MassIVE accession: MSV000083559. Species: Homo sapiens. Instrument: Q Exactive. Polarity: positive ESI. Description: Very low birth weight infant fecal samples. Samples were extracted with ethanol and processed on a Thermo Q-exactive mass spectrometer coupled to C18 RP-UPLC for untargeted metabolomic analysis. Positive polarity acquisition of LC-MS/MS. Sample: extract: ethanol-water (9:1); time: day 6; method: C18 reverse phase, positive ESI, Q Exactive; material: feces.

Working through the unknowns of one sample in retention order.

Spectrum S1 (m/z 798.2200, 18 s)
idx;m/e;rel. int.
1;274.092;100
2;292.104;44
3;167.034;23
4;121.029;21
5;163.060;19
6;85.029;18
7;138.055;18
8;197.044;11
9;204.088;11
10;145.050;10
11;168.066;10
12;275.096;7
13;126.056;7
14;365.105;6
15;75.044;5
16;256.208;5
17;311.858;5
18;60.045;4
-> Low-mass fragments fit 126.056 C6H8NO2+, 85.029 C4H5O2+, 75.044 C3H7O2+.

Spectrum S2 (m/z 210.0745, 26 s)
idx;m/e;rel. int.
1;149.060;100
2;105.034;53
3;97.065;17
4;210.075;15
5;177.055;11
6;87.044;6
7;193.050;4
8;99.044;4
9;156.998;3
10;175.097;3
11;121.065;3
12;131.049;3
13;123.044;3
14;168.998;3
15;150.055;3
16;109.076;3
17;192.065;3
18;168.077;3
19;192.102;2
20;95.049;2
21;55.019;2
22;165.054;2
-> Best ion formula, uncertain: C8H13NNaO4+. Another ion of the same compound would help confirm this. Much of the strong signal is not assigned to this ion.

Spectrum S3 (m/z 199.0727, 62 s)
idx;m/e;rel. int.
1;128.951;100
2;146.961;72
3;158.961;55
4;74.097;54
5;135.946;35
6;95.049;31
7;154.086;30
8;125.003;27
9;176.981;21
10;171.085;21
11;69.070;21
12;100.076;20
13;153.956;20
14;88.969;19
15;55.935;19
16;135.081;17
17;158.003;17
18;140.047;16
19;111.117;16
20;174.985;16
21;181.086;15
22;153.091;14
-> Best ion formula, uncertain: C11H12NaO2+. Another ion of the same compound would help confirm this. Much of the strong signal is not assigned to this ion.

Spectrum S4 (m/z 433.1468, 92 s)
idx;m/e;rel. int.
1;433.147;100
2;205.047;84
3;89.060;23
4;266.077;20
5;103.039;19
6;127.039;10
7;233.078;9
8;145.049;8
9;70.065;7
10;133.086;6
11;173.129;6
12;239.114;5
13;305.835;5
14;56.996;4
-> Low-mass fragments fit 103.039 C4H7O3+, 89.060 C4H9O2+, 70.065 C4H8N+. Often a marker: 89.060 (polyethylene glycol unit); isomers are possible. Formula candidates: C17H25N2O11+ (95% of fragment height).

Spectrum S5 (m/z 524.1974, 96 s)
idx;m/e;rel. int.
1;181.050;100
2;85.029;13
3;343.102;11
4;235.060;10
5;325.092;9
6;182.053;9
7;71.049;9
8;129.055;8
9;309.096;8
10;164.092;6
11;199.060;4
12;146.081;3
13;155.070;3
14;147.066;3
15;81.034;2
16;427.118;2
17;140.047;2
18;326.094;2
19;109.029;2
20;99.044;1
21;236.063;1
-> Likely formula C21H30O14 ([M+NH4]+, ion C21H34NO14+).
Peaks: 343.102: C15H19O9+; 235.060: C12H11O5+; 199.060: C9H11O5+; 181.050: C9H9O4+; 164.092: C6H14NO4+; 129.055: C6H9O3+; 85.029: C4H5O2+; 71.049: C4H7O+

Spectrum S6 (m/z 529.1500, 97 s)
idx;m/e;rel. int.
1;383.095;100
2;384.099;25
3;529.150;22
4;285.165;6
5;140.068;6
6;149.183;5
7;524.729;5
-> Likely formula C21H30O14 ([M+Na]+, ion C21H30NaO14+). Another ion of the same compound would help confirm this.
Peaks: 529.150: C21H30NaO14+ precursor; 383.095: C15H20NaO10+

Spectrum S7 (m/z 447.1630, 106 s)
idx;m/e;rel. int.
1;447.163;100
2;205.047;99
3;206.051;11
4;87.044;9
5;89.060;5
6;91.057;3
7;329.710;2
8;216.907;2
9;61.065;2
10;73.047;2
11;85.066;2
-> Low-mass fragments fit 87.044 C4H7O2+.

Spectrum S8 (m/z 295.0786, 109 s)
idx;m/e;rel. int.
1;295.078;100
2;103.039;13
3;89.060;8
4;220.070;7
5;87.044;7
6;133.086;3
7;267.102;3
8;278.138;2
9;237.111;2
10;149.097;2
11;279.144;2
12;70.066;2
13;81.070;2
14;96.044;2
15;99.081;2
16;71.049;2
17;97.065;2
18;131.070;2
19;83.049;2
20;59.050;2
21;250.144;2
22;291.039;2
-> Low-mass fragments fit 103.039 C4H7O3+, 89.060 C4H9O2+, 87.044 C4H7O2+, 81.070 C6H9+, 70.066 C4H8N+, 59.050 C3H7O+. Often a marker: 89.060 (polyethylene glycol unit), 70.066 (proline immonium); isomers are possible.

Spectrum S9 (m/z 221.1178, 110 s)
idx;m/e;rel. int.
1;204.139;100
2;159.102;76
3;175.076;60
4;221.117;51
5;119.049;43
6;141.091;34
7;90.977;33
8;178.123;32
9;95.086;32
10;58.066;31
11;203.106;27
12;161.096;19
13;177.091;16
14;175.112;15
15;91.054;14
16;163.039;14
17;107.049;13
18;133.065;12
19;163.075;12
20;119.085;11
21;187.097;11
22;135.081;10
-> Likely formula C13H16O3 ([M+H]+, ion C13H17O3+).
Peaks: 221.117: C13H17O3+ precursor; 203.106: C13H15O2+ (H2O lost); 177.091: C11H13O2+ (C2H4O lost); 175.112: C12H15O+ (CH2O2 lost); 175.076: C11H11O2+ (C2H6O lost); 163.075: C10H11O2+ (C3H6O lost); 163.039: C9H7O3+ (C4H10 lost); 161.096: C11H13O+ (C2H4O2 lost); 141.091: C8H13O2+ (C5H4O lost); 135.081: C9H11O+ (C4H6O2 lost); 133.065: C9H9O+ (C4H8O2 lost); 119.085: C9H11+; 119.049: C8H7O+; 107.049: C7H7O+; 95.086: C7H11+; 91.054: C7H7+
Structure candidates for C13H16O3 [M+H]+, most likely first: Ethyl 2-benzylacetoacetate, CCOC(=O)C(Cc1ccccc1)C(C)=O (0.15); something else (0.85)

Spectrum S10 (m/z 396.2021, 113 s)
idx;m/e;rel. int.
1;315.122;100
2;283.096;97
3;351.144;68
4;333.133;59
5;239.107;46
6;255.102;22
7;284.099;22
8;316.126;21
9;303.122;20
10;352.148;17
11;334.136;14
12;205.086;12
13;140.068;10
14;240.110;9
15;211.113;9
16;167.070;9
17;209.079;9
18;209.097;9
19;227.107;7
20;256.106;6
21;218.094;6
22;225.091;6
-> Likely formula C20H26O7 ([M+NH4]+, ion C20H30NO7+).
Peaks: 351.144: C18H23O7+ (C2H7N lost); 333.133: C18H21O6+ (C2H9NO lost); 315.122: C18H19O5+ (C2H11NO2 lost); 303.122: C17H19O5+ (C3H11NO2 lost); 283.096: C17H15O4+; 211.113: C15H15O+; 209.097: C15H13O+; 205.086: C12H13O3+; 167.070: C9H11O3+

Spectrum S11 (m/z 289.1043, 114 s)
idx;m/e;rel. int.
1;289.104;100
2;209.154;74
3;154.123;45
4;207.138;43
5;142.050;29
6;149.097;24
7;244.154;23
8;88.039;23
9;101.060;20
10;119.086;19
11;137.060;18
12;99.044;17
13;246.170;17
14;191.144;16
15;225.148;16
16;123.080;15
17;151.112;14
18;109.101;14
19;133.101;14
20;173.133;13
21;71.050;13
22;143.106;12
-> Ion formula C14H18NaO5+; adduct and structure open. Another ion of the same compound would help confirm this. Much of the strong signal is not assigned to this ion.

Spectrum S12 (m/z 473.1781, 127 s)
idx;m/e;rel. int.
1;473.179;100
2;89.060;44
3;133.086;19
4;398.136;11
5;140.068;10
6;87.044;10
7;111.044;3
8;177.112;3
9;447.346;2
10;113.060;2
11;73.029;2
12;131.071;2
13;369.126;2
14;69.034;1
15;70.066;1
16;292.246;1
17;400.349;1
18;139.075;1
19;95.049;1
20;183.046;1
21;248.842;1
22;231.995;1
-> Likely formula C23H30O9 ([M+Na]+, ion C23H30NaO9+). Another ion of the same compound would help confirm this.
Peaks: 473.179: C23H30NaO9+ precursor; 177.112: C8H17O4+; 133.086: C6H13O3+; 131.071: C6H11O3+; 113.060: C6H9O2+; 111.044: C6H7O2+; 89.060: C4H9O2+; 87.044: C4H7O2+; 73.029: C3H5O2+

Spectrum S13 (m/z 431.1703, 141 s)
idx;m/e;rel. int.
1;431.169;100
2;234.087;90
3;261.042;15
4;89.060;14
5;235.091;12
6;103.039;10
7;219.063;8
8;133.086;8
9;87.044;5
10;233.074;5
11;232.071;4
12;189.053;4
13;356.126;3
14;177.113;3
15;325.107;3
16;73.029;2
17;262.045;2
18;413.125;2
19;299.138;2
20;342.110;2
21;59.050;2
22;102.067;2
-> Tentatively COc1cc(C(O)C(CO)Oc2c(OC)cc(CCCO)cc2OC)ccc1O (C21H28O8, [M+Na]+).
Peaks: 431.169: C21H28NaO8+ precursor; 234.087: C11H15NaO4+•; 219.063: C10H12NaO4+; 189.053: C9H10NaO3+; 133.086: C6H13O3+; 103.039: C4H7O3+; 89.060: C4H9O2+; 87.044: C4H7O2+
Structure candidates for C21H28O8 [M+Na]+, most likely first: COc1cc(C(O)C(CO)Oc2c(OC)cc(CCCO)cc2OC)ccc1O (0.63); COc1cc(C(O)CCO)cc(Oc2c(OC)cc(CCCO)cc2OC)c1O (0.03); something else (0.34)

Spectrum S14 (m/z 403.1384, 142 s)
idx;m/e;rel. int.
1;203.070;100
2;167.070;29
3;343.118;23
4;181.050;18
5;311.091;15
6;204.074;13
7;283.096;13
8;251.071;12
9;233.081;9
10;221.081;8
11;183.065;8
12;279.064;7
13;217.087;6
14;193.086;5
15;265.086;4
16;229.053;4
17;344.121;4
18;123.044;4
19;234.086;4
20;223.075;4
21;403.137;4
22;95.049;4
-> Likely formula C21H22O8 ([M+H]+, ion C21H23O8+).
Peaks: 403.137: C21H23O8+ precursor; 343.118: C19H19O6+ (C2H4O2 lost); 311.091: C18H15O5+ (C3H8O3 lost); 283.096: C17H15O4+; 265.086: C17H13O3+; 251.071: C16H11O3+; 233.081: C13H13O4+; 223.075: C15H11O2+; 221.081: C12H13O4+; 217.087: C13H13O3+; 203.070: C12H11O3+; 193.086: C11H13O3+; 183.065: C9H11O4+; 181.050: C9H9O4+; 167.070: C9H11O3+; 123.044: C7H7O2+

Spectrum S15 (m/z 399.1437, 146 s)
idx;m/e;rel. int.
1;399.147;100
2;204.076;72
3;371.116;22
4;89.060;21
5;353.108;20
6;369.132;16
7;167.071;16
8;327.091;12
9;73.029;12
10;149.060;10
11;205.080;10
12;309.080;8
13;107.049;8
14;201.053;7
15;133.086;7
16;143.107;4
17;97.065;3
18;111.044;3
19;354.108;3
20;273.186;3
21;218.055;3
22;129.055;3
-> Ion formula C22H23O7+; adduct and structure open. Another ion of the same compound would help confirm this.

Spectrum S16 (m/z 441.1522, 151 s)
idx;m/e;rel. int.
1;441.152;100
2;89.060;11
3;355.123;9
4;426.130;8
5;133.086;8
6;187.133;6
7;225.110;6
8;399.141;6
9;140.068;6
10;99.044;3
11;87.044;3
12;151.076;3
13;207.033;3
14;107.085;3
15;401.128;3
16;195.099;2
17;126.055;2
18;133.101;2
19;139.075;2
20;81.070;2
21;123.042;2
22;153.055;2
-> Best ion formula, uncertain: C22H26NaO8+.
Peaks: 441.152: C22H26NaO8+ precursor; 426.130: C21H23NaO8+•; 399.141: C20H24NaO7+ (C2H2O lost); 225.110: C10H18NaO4+; 195.099: C9H16NaO3+; 187.133: C10H19O3+; 153.055: C8H9O3+; 151.076: C9H11O2+; 139.075: C8H11O2+; 133.101: C10H13+; 133.086: C6H13O3+; 123.042: C5H8NaO2+; 107.085: C8H11+; 99.044: C5H7O2+; 89.060: C4H9O2+; 87.044: C4H7O2+; 81.070: C6H9+

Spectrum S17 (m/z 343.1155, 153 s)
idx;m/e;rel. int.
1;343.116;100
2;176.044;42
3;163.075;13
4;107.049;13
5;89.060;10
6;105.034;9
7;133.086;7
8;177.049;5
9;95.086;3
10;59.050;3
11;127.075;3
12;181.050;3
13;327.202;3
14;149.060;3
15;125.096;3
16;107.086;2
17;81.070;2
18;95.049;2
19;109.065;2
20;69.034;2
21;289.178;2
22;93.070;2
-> Best ion formula, uncertain: C17H20NaO6+.
Peaks: 343.116: C17H20NaO6+ precursor; 181.050: C9H9O4+; 176.044: C8H9NaO3+•; 163.075: C10H11O2+; 149.060: C9H9O2+; 133.086: C6H13O3+; 127.075: C7H11O2+; 125.096: C8H13O+; 109.065: C7H9O+; 107.086: C8H11+; 107.049: C7H7O+; 105.034: C7H5O+; 95.086: C7H11+; 95.049: C6H7O+; 93.070: C7H9+; 89.060: C4H9O2+; 81.070: C6H9+; 69.034: C4H5O+; 59.050: C3H7O+

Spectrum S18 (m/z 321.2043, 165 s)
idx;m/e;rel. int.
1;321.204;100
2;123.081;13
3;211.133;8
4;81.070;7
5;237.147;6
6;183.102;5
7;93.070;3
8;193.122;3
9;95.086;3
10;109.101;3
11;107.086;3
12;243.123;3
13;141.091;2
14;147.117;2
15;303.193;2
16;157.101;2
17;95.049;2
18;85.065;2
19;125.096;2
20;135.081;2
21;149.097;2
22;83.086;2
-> Losses from the precursor: H2O to 303.193. Formula candidates: C19H29O4+ (89% of fragment height); C17H30NaO4+ (96% of fragment height). If right, neutral C19H28O4, [M+H]+. If C19H29O4+: main product ions: 303.193 C19H27O3+, 211.133 C12H19O3+, 193.122 C12H17O2+, 183.102 C10H15O3+, 157.101 C12H13+, 149.097 C10H13O+, 147.117 C11H15+, 141.091 C8H13O2+, 135.081 C9H11O+, 125.096 C8H13O+, 123.081 C8H11O+, 109.101 C8H13+, 107.086 C8H11+, 95.086 C7H11+, 95.049 C6H7O+, 93.070 C7H9+, 85.065 C5H9O+, 83.086 C6H11+, 81.070 C6H9+. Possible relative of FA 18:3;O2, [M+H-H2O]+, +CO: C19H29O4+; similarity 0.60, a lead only.

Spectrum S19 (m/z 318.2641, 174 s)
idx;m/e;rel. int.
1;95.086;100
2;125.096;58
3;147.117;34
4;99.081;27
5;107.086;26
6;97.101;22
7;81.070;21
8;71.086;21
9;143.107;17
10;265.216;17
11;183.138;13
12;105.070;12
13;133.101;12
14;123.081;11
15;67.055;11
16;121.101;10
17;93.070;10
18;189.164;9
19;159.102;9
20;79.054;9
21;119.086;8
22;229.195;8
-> Best ion formula, uncertain: C17H36NO4+.
Peaks: 265.216: C17H29O2+ (2 H2O + NH3 lost); 229.195: C17H25+ (H11NO4 lost); 189.164: C14H21+; 159.102: C8H15O3+; 147.117: C11H15+; 143.107: C8H15O2+; 133.101: C10H13+; 125.096: C8H13O+; 123.081: C8H11O+; 121.101: C9H13+; 119.086: C9H11+; 107.086: C8H11+; 105.070: C8H9+; 99.081: C6H11O+; 97.101: C7H13+; 95.086: C7H11+; 93.070: C7H9+; 81.070: C6H9+; 79.054: C6H7+; 71.086: C5H11+; 67.055: C5H7+

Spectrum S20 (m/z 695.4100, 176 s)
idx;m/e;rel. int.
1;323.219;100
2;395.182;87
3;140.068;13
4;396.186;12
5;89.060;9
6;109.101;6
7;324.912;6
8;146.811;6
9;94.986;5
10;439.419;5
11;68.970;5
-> Low-mass fragments fit 109.101 C8H13+, 89.060 C4H9O2+.

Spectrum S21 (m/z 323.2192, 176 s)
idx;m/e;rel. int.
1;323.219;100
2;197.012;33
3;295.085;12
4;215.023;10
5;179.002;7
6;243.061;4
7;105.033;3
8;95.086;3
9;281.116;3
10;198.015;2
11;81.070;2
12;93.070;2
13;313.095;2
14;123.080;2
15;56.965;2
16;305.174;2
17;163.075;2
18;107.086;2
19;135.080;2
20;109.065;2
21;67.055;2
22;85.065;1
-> Low-mass fragments fit 107.086 C8H11+, 95.086 C7H11+, 93.070 C7H9+, 81.070 C6H9+.

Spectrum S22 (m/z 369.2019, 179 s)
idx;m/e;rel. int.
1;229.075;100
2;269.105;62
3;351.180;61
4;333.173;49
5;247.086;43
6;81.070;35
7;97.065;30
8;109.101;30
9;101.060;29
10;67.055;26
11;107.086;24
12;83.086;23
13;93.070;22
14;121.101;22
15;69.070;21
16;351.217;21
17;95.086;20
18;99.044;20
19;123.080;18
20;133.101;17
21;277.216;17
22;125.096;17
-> Low-mass fragments fit 133.101 C10H13+, 121.101 C9H13+, 109.101 C8H13+, 107.086 C8H11+, 95.086 C7H11+, 93.070 C7H9+, 83.086 C6H11+, 81.070 C6H9+, 69.070 C5H9+, 67.055 C5H7+.
